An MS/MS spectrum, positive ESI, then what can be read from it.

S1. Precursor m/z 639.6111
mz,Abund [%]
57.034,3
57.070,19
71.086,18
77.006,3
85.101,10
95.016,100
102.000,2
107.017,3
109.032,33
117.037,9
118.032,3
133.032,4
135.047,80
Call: By mass alone: 85.101 C6H13+, 71.086 C5H11+, 57.070 C4H9+. Candidate ion formulas, none certain: C41H83O2S+ (91% of fragment height). It comes off at 8.8 min.

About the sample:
Sample origin: Mus musculus
Instrument: Q Exactive
Sample: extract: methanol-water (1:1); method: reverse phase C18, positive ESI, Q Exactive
Project: ABX 3D Mouse Plates 1-16
Keywords: 3DMouse
